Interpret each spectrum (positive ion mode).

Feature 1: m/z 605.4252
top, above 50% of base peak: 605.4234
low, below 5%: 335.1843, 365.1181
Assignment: Ion formula C30H62NaO10+; adduct and structure open. This ion alone may not settle the call. RT = 7.7 min

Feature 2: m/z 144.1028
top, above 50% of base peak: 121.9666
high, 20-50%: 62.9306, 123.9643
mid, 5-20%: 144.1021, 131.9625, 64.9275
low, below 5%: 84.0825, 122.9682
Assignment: Likely inorganic or metal-containing ion. (p = 0.80). RT = 13.2 min

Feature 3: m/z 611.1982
top, above 50% of base peak: 303.0880 [C16H15O6+]
mid, 5-20%: 304.0905, 153.0191 [C7H5O4+], 177.0550 [C10H9O3+], 85.0298, 195.0308
low, below 5%: 129.0556 [C6H9O3+]
Assignment: [M+H]+ of C28H34O15; a weak lead is Hesperidin, COc1ccc(C2CC(=O)c3c(O)cc(OC4OC(COC5OC(C)C(O)C(O)C5O)C(O)C(O)C4O)cc3O2)cc1O or something close to it. (p = 0.52). RT = 5.8 min.
Chance of each structure for C28H34O15 [M+H]+: 52% Hesperidin, COc1ccc(C2CC(=O)c3c(O)cc(OC4OC(COC5OC(C)C(O)C(O)C5O)C(O)C(O)C4O)cc3O2)cc1O; 15% Neohesperidin, COc1ccc(C2CC(=O)c3c(O)cc(OC4OC(CO)C(O)C(O)C4OC4OC(C)C(O)C(O)C4O)cc3O2)cc1O; 33% something else

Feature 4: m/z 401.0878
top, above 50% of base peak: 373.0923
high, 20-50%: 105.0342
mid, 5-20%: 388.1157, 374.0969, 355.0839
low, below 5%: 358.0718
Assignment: Neutral losses: CO to 373.0923. Ranked ion formulas (unconfirmed): C20H17O9+ (score 0.92, explains 48%). Under C20H17O9+: fragments: 373.0923 C19H17O8+, 355.0839 C19H15O7+, 105.0342 C7H5O+. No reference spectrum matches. RT = 5.7 min

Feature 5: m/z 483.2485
top, above 50% of base peak: 148.9984 [C2H7NaO4P+], 335.2595 [C21H35O3+]
high, 20-50%: 483.2471 [precursor], 336.2642
mid, 5-20%: 339.2930, 357.2460, 340.2998, 313.2645, 161.1343, 95.0852 [C7H11+], 131.0845, 135.1183 [C10H15+], 121.1041, 335.1852
Assignment: [M+Na]+ of C23H41O7P; a weak lead is CCC=CCC=CCC=CCCCCCCCC(=O)OCC(O)COP(=O)(O)OCC or something close to it. (p = 0.52). RT = 7.1 min.
Chance of each structure for C23H41O7P [M+Na]+: 43% CCC=CCC=CCC=CCCCCCCCC(=O)OCC(O)COP(=O)(O)OCC; 3% CCC=CCC=CCC=CCCCCCCCC(=O)OC(CO)COP(=O)(O)OCC (in silico); 54% something else

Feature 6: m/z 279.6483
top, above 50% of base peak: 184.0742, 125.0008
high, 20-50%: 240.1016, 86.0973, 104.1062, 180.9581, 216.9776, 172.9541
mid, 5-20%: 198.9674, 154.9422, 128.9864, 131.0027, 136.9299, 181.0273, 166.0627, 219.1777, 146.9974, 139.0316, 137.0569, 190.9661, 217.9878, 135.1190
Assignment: Likely inorganic or metal-containing ion. This scan alone may not settle the call. (p = 0.53). RT = 6.7 min

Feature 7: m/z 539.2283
top, above 50% of base peak: 189.0556 [C11H9O3+], 261.1119 [C15H17O4+]
high, 20-50%: 243.1029 [C15H15O3+]
mid, 5-20%: 190.0569, 203.1093, 262.1175, 135.1167 [C10H15+], 244.1051, 221.1201
Assignment: Ion formula probably C30H35O9+. (p = 0.59). RT = 6.2 min.
Chance of each structure for C30H34O9 [M+H]+: 11% COc1ccc2ccc(=O)oc2c1CC(OC(Cc1c(OC)ccc2ccc(=O)oc12)C(C)(C)O)C(C)(C)O (in silico); 6% COc1ccc2c(c1CC(O)C(C)(C)O)OC1(C=C2)OC(Cc2c(OC)ccc3ccc(=O)oc23)C(C)(C)O1; 83% something else

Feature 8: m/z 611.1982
top, above 50% of base peak: 303.0873 [C16H15O6+]
mid, 5-20%: 304.0894, 153.0188 [C7H5O4+], 177.0562 [C10H9O3+], 195.0298 [C9H7O5+], 263.0550 [C13H11O6+]
low, below 5%: 129.0547 [C6H9O3+]
Assignment: [M+H]+ of C28H34O15; a weak lead is Hesperidin, COc1ccc(C2CC(=O)c3c(O)cc(OC4OC(COC5OC(C)C(O)C(O)C5O)C(O)C(O)C4O)cc3O2)cc1O or something close to it. Class: Flavonoids. (p = 0.52). RT = 6.7 min.
Chance of each structure for C28H34O15 [M+H]+: 52% Hesperidin, COc1ccc(C2CC(=O)c3c(O)cc(OC4OC(COC5OC(C)C(O)C(O)C5O)C(O)C(O)C4O)cc3O2)cc1O; 15% Neohesperidin, COc1ccc(C2CC(=O)c3c(O)cc(OC4OC(CO)C(O)C(O)C4OC4OC(C)C(O)C(O)C4O)cc3O2)cc1O; 33% something else

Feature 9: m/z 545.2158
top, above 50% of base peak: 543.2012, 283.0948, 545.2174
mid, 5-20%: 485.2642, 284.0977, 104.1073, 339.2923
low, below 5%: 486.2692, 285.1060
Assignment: Ion formula probably C30H34NaO8+. RT = 7.2 min

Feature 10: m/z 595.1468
top, above 50% of base peak: 177.0555 [C10H9O3+]
high, 20-50%: 145.0293 [C9H5O2+]
mid, 5-20%: 178.0591
Assignment: Ion formula probably C30H27O13+. (p = 0.70). RT = 5.4 min

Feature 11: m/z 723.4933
top, above 50% of base peak: 148.9977 [C2H7NaO4P+], 723.4940 [precursor], 597.4854
high, 20-50%: 575.5040, 598.4906
mid, 5-20%: 576.5074, 467.2530 [C23H41NaO6P+], 167.0084 [C2H9NaO5P+], 599.4931
low, below 5%: 468.2560, 721.4853
Assignment: [M+Na]+ of C39H73O8P; a weak lead is CCCCCC=CCC=CCCCCCCCC(=O)OCC(COP(=O)(O)OCC)OC(=O)CCCCCCCCCCCCCCC or something close to it. Class: Glycerophospholipids. (p = 0.53). RT = 12.9 min.
Chance of each structure for C39H73O8P [M+Na]+: 30% 1-palmitoyl-2-linoleoyl-glycero-3-phosphoethanol, CCCCCC=CCC=CCCCCCCCC(=O)OC(COC(=O)CCCCCCCCCCCCCCC)COP(=O)(O)OCC; 20% CCCCCC=CCC=CCCCCCCCC(=O)OCC(COP(=O)(O)OCC)OC(=O)CCCCCCCCCCCCCCC; 4% CCCCCC=CCC=CCCCCCCCC(=O)OC(COC(=O)C(C)CCCCCCCCCCCCC)COP(=O)(O)OCC; 46% something else

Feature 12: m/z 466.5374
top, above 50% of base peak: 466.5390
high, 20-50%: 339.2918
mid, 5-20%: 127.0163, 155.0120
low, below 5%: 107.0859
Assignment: Ion formula probably C32H68N+. This scan alone may not settle the call. RT = 8.2 min

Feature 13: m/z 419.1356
top, above 50% of base peak: 389.0895 [C19H17O9+ (C2H6 lost)]
high, 20-50%: 419.1351 [precursor]
mid, 5-20%: 390.0892, 361.0924 [C18H17O8+ (C3H6O lost)], 371.0808, 404.1166, 133.0670, 372.0800
low, below 5%: 391.0922
Assignment: Ion formula probably C21H23O9+. May be an in-source fragment. (p = 0.79). RT = 6.5 min

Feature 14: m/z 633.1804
top, above 50% of base peak: 633.1807 [precursor]
mid, 5-20%: 331.0992 [C21H15O4+], 303.0871 [C16H15O6+], 483.1078
low, below 5%: 476.1136, 377.0540 [C8H18NaO15+], 304.0912, 332.1024, 325.0642, 503.0934, 153.0178, 487.1205 [C22H24NaO11+], 338.1089
Assignment: [M+Na]+ of C28H34O15; probably Neohesperidin, COc1ccc(C2CC(=O)c3c(O)cc(OC4OC(CO)C(O)C(O)C4OC4OC(C)C(O)C(O)C4O)cc3O2)cc1O or a near isomer. Class: Flavonoids. (p = 0.85). RT = 6.7 min.
Chance of each structure for C28H34O15 [M+Na]+: 5% Neohesperidin, COc1ccc(C2CC(=O)c3c(O)cc(OC4OC(CO)C(O)C(O)C4OC4OC(C)C(O)C(O)C4O)cc3O2)cc1O; 5% Hesperidin, COc1ccc(C2CC(=O)c3c(O)cc(OC4OC(COC5OC(C)C(O)C(O)C5O)C(O)C(O)C4O)cc3O2)cc1O; 5% COc1cc(C2CC(=O)c3c(O)cc(OC4OC(CO)C(O)C(O)C4OC4OC(C)C(O)C(O)C4O)cc3O2)ccc1O; 5% COc1ccc(C=CC(=O)c2c(O)cc(OC3OC(CO)C(O)C(O)C3OC3OC(C)C(O)C(O)C3O)cc2O)cc1O; 4% Clematin, COc1cc(C2CC(=O)c3c(O)cc(OC4OC(COC5OC(C)C(O)C(O)C5O)C(O)C(O)C4O)cc3O2)ccc1O; 76% something else

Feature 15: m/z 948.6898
top, above 50% of base peak: 835.6030 [C43H79N8O8+], 722.5199, 609.4358, 496.3521, 836.6079 [C47H78N7O6+], 948.6866 [precursor]
high, 20-50%: 723.5218, 623.4504, 736.5340, 453.3467, 610.4390, 510.3648, 397.2822, 383.2655, 566.4295, 340.2598
mid, 5-20%: 439.3307, 497.3539, 227.1752, 552.4147, 737.5366, 468.3562
Assignment: C49H90N9O9+; most likely C49H89N9O9 as [M+H]+. No structure assigned. Class: Carboxylic acids and derivatives. (p = 0.76). RT = 8.1 min.
Chance of each structure for C49H89N9O9 [M+H]+: 5% CCC(C)C1NC(=O)C(CC(C)C)NC(=O)C(CC(C)C)NC(=O)CNC(=O)C(C(C)CC)NC(=O)C(C(C)CC)NC(=O)C(C(C)C)NC(=O)C(CC(C)C)NC(=O)C(C(C)CC)NC1=O; 5% CC(C)CC1NC(=O)CNC(=O)C(CC(C)C)NC(=O)C(CC(C)C)NC(=O)C(CC(C)C)NC(=O)C(CC(C)C)NC(=O)C(CC(C)C)NC(=O)C(CC(C)C)NC(=O)C(C(C)C)NC1=O; 90% something else

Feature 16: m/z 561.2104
top, above 50% of base peak: 561.2104 [precursor]
high, 20-50%: 301.1052 [C15H18NaO5+], 283.0950 [C15H16NaO4+]
mid, 5-20%: 302.1076, 284.0995
low, below 5%: 345.1525 [C14H26NaO8+]
Assignment: C30H34NaO9+; most likely C30H34O9 as [M+Na]+. No structure assigned. (p = 0.83). RT = 6.2 min.
Chance of each structure for C30H34O9 [M+Na]+: 22% COc1ccc2c(c1CC(O)C(C)(C)O)OC1(C=C2)OC(Cc2c(OC)ccc3ccc(=O)oc23)C(C)(C)O1; 7% COc1ccc2ccc(=O)oc2c1CC(OC(Cc1c(OC)ccc2ccc(=O)oc12)C(C)(C)O)C(C)(C)O (in silico); 6% C=C(C(=O)OC1CC(=O)C(C2OC(=O)C(=C)C2CCC(C)=O)=C1C)C(C=C1C(=O)C=CC1(C)O)CCC(C)=O; 65% something else

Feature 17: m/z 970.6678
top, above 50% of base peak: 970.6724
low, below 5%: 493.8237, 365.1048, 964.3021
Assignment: Ion formula probably C49H89N9NaO9+. This ion alone may not settle the call. RT = 8.1 min

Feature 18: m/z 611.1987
top, above 50% of base peak: 303.0866 [C16H15O6+]
high, 20-50%: 304.0902
mid, 5-20%: 153.0188 [C7H5O4+], 195.0303 [C9H7O5+], 263.0578, 177.0564
low, below 5%: 85.0299, 345.0941
Assignment: [M+H]+ of C28H34O15; a weak lead is Hesperidin, COc1ccc(C2CC(=O)c3c(O)cc(OC4OC(COC5OC(C)C(O)C(O)C5O)C(O)C(O)C4O)cc3O2)cc1O or something close to it. Class: Flavonoids. (p = 0.52). RT = 7.2 min.
Chance of each structure for C28H34O15 [M+H]+: 52% Hesperidin, COc1ccc(C2CC(=O)c3c(O)cc(OC4OC(COC5OC(C)C(O)C(O)C5O)C(O)C(O)C4O)cc3O2)cc1O; 15% Neohesperidin, COc1ccc(C2CC(=O)c3c(O)cc(OC4OC(CO)C(O)C(O)C4OC4OC(C)C(O)C(O)C4O)cc3O2)cc1O; 33% something else

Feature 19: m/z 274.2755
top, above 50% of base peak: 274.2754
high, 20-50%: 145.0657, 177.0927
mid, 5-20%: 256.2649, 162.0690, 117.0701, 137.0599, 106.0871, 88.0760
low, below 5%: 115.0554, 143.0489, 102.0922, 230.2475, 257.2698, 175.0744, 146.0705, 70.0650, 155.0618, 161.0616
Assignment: Ion formula C16H36NO2+; adduct and structure open. RT = 5.8 min

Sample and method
Source given for the study: food metagenome
Mass spectrometer: maXis
Study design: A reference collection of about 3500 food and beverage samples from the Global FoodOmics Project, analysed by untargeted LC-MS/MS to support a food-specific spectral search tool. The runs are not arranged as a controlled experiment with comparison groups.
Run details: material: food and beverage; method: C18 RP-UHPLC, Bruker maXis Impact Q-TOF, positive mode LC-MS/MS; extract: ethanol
Data set: Global Foodomics dataset 3500
